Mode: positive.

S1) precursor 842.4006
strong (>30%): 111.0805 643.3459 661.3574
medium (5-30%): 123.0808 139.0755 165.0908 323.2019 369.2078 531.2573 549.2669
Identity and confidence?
Small ions: 123.0808 C8H11O+, 111.0805 C7H11O+. No confident formula. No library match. Eluted at 164 s.

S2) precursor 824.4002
strong (>30%): 111.0805 [C7H11O+] 139.0753 [C8H11O2+] 369.2059 387.2175 481.2958 499.3055 824.3970 [C40H62N3O13S+ (precursor)]
medium (5-30%): 123.0806 [C8H11O+] 162.0225 [C5H8NO3S+] 165.0910 [C10H13O2+]
Best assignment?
Tentative composition C40H62N3O13S+. Eluted at 182 s.

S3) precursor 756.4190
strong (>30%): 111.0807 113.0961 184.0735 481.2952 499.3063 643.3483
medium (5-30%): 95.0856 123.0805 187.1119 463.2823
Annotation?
Small ions: 123.0805 C8H11O+, 113.0961 C7H13O+, 111.0807 C7H11O+, 95.0856 C7H11+. No confident formula. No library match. Eluted at 174 s.

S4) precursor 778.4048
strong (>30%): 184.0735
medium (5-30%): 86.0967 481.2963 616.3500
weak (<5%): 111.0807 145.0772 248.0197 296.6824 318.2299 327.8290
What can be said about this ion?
Neutral losses: C6H10O5 to 616.3500. Small ions: 86.0967 C5H12N+. No confident formula. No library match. Eluted at 168 s.

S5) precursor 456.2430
strong (>30%): 85.0286 [C4H5O2+] 97.0285 [C5H5O2+] 115.0391 [C5H7O3+] 127.0389 [C6H7O3+] 133.0495 [C5H9O4+] 145.0494 [C6H9O4+]
medium (5-30%): 109.0289 [C6H5O2+] 163.0604 [C6H11O5+] 241.0713 [C11H13O6+] 296.7259
Which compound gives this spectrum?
C19H38NO11+; most likely C19H34O11 as [M+NH4]+. No structure assigned. A better scan would help confirm this. Eluted at 171 s.

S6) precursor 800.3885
strong (>30%): 111.0805 [C7H11O+] 481.2936 [C30H41O5+] 499.3055 [C30H43O6+]
medium (5-30%): 122.0270 [C3H8NO2S+] 123.0805 [C8H11O+] 139.0753 [C8H11O2+] 165.0912 [C10H13O2+] 369.2065 [C23H29O4+] 387.2162 [C23H31O5+] 800.3829 [C39H62NO14S+ (precursor)]
Annotation?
Tentative composition C39H62NO14S+. Eluted at 167 s.

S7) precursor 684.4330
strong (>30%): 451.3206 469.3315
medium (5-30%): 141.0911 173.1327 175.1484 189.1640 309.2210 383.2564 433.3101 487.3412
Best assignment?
C36H62NO11+; most likely C36H58O11 as [M+NH4]+. No structure assigned. Some main peaks are unassigned, so the spectrum may be mixed. Eluted at 176 s.

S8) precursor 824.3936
strong (>30%): 584.3041 [C33H46NO6S+] 602.3134 [C33H48NO7S+] 662.3369 [C35H52NO9S+ (loss of C6H10O5)]
medium (5-30%): 200.0738 [C9H14NO2S+] 226.0891 [C11H16NO2S+] 242.0843 [C11H16NO3S+] 264.1049 [C14H18NO2S+] 463.2848 [C30H39O4+] 566.2960 824.3873 [C41H62NO14S+ (precursor)]
Best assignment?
Tentative composition C41H62NO14S+. Eluted at 184 s.

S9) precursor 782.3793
strong (>30%): 111.0804 [C7H11O+] 481.2939 [C30H41O5+] 661.3559 [C36H53O11+ (loss of C3H7NO2S)]
medium (5-30%): 123.0804 [C8H11O+] 139.0755 [C8H11O2+] 174.0580 [C7H12NO2S+] 183.1164 [C14H15+] 189.1275 [C13H17O+] 463.2835 [C30H39O4+] 499.3045 [C30H43O6+]
What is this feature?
C39H60NO13S+; most likely C39H59NO13S as [M+H]+. No structure assigned. A better scan would help confirm this. Eluted at 177 s.

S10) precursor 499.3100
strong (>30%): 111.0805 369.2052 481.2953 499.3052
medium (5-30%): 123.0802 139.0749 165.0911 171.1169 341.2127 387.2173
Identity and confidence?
Small ions: 171.1169 C13H15+, 123.0802 C8H11O+, 111.0805 C7H11O+. No confident formula. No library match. Eluted at 180 s.

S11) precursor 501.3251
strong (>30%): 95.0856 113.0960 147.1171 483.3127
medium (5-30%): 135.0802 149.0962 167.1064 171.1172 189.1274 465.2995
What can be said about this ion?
Ranked ion formulas (unconfirmed): C27H49O6S+, score 0.69; C30H46ClN2O2+, score 0.11. If C27H49O6S+: peaks explained: 483.3127 C27H47O5S+, 189.1274 C13H17O+, 171.1172 C13H15+, 167.1064 C10H15O2+, 149.0962 C10H13O+, 147.1171 C11H15+, 135.0802 C9H11O+, 113.0960 C7H13O+, 95.0856 C7H11+. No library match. Eluted at 183 s.

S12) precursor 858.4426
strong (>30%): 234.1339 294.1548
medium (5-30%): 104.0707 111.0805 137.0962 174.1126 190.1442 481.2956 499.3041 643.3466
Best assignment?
Small ions: 174.1126 C8H16NO3+, 137.0962 C9H13O+, 111.0805 C7H11O+, 104.0707 C4H10NO2+. No confident formula. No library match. Eluted at 175 s.

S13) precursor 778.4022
strong (>30%): 111.0804 [C7H11O+] 481.2947 [C30H41O5+] 616.3478 [C34H50NO9+ (loss of C6H10O5)]
medium (5-30%): 97.0648 [C6H9O+] 123.0804 [C8H11O+] 137.0961 [C9H13O+] 139.0753 [C8H11O2+] 184.0733 [C9H12O4+•] 598.3378 [C34H48NO8+ (loss of C6H12O6)] 778.4019 [C40H60NO14+ (precursor)]
What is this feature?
Tentative composition C40H60NO14+. Eluted at 166 s.

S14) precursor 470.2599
strong (>30%): 81.0701 [C6H9+] 123.1168 [C9H15+] 141.1273 [C9H17O+]
medium (5-30%): 109.1013 [C8H13+] 133.0490 [C5H9O4+] 159.1380 [C9H19O2+]
weak (<5%): 85.0285 127.0388 145.0497 447.3463
What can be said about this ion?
Tentative composition C20H40NO11+. Eluted at 170 s.

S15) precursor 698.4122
strong (>30%): 111.0804 [C7H11O+] 137.0961 [C9H13O+] 139.0754 [C8H11O2+] 465.3002 483.3109 501.3212 [C30H45O6+ (loss of C6H15NO6)]
medium (5-30%): 95.0492 [C6H7O+] 123.0805 [C8H11O+] 171.1174 [C13H15+] 447.2908
What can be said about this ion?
Tentatively CC(C)(O)C=CC(=O)C(C)(O)C1C(O)CC2(C)C3CC=C4C(CC(OC5OC(CO)C(O)C(O)C5O)C(O)C4(C)C)C3(C)C(=O)CC12C or a related isomer (C36H56O12, [M+NH4]+). Likely class: Steroids and steroid derivatives. Eluted at 167 s.

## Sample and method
Sample origin: Cucumis melo
Instrument: Q Exactive
Preparation in this study: Melon root extracts analysed by LC-MS/MS on a Q Exactive; root sections start, middle and end sampled 5 days after bacterization.
Sample metadata: material: root, start section; time: 5 days
Project: bacterized roots
Keywords: Bacterized melon roots
Accession: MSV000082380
